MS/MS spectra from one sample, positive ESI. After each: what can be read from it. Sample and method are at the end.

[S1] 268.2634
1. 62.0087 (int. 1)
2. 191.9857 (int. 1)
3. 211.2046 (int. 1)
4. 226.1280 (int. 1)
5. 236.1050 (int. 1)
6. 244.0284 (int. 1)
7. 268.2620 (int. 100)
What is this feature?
Composition C17H34NO+; not identified further. This scan alone may not settle the call. RT 512 s.

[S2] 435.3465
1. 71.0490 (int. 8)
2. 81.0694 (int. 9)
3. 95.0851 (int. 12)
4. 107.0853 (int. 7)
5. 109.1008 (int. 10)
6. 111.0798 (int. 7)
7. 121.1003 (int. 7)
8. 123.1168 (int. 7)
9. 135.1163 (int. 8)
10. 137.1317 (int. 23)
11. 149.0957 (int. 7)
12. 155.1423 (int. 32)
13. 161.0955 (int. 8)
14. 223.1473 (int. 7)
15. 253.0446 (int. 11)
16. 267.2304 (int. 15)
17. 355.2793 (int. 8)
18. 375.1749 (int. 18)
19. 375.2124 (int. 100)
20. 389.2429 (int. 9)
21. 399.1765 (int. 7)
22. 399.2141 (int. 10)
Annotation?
Best ion formula, uncertain: C27H47O4+. RT 529 s.

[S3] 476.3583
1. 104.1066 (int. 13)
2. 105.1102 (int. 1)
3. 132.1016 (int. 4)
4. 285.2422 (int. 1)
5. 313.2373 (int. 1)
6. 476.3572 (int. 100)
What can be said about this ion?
Best ion formula, uncertain: C25H50NO7+. This scan alone may not settle the call. (p = 0.71). RT 536 s.
Possible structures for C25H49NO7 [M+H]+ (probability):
0.29 CCCCCCCCCCCCCCC(=O)OCC(O)COC(OCC[N+](C)(C)C)C(=O)[O-]
0.71 not listed
Peak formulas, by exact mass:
104.1066 C5H14NO+
132.1016 C6H14NO2+
476.3572 C25H50NO7+ (precursor)

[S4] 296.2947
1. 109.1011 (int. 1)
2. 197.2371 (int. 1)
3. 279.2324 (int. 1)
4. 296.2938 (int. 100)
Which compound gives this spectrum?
Composition C19H38NO+; not identified further. RT 552 s.

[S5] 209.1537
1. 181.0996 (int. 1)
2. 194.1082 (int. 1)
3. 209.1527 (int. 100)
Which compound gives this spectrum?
Composition C13H21O2+; not identified further. This scan alone may not settle the call. RT 560 s.

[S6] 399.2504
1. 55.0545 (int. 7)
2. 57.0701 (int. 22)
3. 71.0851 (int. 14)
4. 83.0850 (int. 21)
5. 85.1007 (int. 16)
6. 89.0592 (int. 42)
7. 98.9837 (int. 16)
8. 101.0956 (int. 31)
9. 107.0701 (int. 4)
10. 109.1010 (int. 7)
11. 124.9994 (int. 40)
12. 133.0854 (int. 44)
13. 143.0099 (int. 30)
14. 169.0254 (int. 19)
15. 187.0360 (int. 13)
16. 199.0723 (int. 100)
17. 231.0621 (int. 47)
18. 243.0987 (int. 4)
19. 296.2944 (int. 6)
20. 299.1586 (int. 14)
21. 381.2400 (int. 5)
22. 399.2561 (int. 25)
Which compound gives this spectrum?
Likely Tri(butoxyethyl)phosphate, CCCCOCCOP(=O)(OCCOCCCC)OCCOCCCC (C18H39O7P, [M+H]+). Likely class: Organic phosphoric acids and derivatives. (p = 0.71). RT 576 s.
Possible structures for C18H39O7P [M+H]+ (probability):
0.71 Tri(butoxyethyl)phosphate, CCCCOCCOP(=O)(OCCOCCCC)OCCOCCCC
0.16 2-[2-(2-dodecoxyethoxy)ethoxy]ethyl dihydrogen phosphate, CCCCCCCCCCCCOCCOCCOCCOP(=O)(O)O
0.13 not listed
Peak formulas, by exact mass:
55.0545 C4H7+
57.0701 C4H9+ (*CCCC)
71.0851 C5H11+
83.0850 C6H11+
85.1007 C6H13+
89.0592 C4H9O2+
98.9837 H4O4P+
101.0956 C6H13O+ (*CCOCCCC)
107.0701 C4H11O3+
109.1010 C8H13+
124.9994 C2H6O4P+
133.0854 C6H13O3+
143.0099 C2H8O5P+
169.0254 C4H10O5P+
187.0360 C4H12O6P+
199.0723 C6H16O5P+
231.0621 C6H16O7P+
243.0987 C8H20O6P+

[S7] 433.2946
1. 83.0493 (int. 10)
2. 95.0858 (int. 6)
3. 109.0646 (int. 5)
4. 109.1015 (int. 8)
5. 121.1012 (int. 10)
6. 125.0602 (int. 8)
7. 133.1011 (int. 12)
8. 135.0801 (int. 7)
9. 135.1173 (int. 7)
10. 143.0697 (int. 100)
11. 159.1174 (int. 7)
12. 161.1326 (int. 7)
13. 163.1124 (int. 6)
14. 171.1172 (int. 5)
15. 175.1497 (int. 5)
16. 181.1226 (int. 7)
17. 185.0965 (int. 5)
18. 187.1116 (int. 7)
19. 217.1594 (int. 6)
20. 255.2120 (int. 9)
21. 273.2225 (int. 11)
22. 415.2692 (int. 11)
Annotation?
Best ion formula, uncertain: C26H41O5+. (p = 0.85). RT 601 s.
Possible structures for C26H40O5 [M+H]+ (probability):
0.18 C=CC1CCC2C3CC=C4CC(OC5OCC(O)C(O)C5O)CCC4(C)C3CCC12C
0.07 CC(C)OC(=O)CCC(=O)OC1CCC2C3CC=C4CC(O)CCC4(C)C3CCC12C
0.75 not listed
Peak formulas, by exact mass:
83.0493 C5H7O+
95.0858 C7H11+
109.0646 C7H9O+
109.1015 C8H13+
121.1012 C9H13+
133.1011 C10H13+
135.0801 C9H11O+
143.0697 C7H11O3+
161.1326 C12H17+
187.1116 C13H15O+

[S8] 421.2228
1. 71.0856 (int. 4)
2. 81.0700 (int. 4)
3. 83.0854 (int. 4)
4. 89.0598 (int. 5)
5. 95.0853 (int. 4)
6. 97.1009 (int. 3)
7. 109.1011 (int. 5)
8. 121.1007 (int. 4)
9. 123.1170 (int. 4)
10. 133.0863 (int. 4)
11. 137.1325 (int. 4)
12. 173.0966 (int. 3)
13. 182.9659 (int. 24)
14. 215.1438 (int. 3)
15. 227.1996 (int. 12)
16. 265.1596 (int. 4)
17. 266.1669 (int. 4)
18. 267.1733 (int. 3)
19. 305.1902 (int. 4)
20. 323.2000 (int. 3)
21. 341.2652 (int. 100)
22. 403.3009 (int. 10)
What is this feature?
[M+Na]+ of C18H38O7S; a weak lead is 2-[2-(2-dodecoxyethoxy)ethoxy]ethyl hydrogen sulfate, CCCCCCCCCCCCOCCOCCOCCOS(=O)(=O)O or something close to it. This scan alone may not settle the call. (p = 0.50). RT 633 s.
Possible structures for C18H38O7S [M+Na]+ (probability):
0.50 2-[2-(2-dodecoxyethoxy)ethoxy]ethyl hydrogen sulfate, CCCCCCCCCCCCOCCOCCOCCOS(=O)(=O)O
0.50 not listed
Peak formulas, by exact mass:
81.0700 C6H9+
83.0854 C6H11+
89.0598 C4H9O2+
95.0853 C7H11+
109.1011 C8H13+
133.0863 C6H13O3+
137.1325 C10H17+
227.1996 C14H27O2+
341.2652 C18H38NaO4+ (loss of SO3)

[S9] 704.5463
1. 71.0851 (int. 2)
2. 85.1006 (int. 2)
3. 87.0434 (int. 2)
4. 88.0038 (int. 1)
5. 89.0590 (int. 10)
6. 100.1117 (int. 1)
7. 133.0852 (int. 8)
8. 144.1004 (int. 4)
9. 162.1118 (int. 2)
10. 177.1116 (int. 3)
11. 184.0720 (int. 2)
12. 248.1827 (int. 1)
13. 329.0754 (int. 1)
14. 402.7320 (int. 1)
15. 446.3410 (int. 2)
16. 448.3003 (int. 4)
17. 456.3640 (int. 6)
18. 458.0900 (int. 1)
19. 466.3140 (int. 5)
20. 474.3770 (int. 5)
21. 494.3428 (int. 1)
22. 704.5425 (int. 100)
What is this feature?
Best ion formula, uncertain: C42H74NO7+. (p = 0.60). RT 681 s.
Peak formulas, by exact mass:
71.0851 C5H11+
85.1006 C6H13+
87.0434 C4H7O2+
100.1117 C6H14N+
144.1004 C7H14NO2+
162.1118 C7H16NO3+
184.0720 C9H12O4+•
466.3140 C26H44NO6+
474.3770 C26H52NO6+
704.5425 C42H74NO7+ (precursor)

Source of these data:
Source given for the study: environmental samples
MS platform: LTQ Orbitrap Elite
Latitude and longitude as deposited: 32.87 N, 117.26 W
Extract: PPL solid-phase extraction
Method: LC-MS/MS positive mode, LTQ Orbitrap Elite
Material: seawater or river water
Setting: pier ocean water
Project: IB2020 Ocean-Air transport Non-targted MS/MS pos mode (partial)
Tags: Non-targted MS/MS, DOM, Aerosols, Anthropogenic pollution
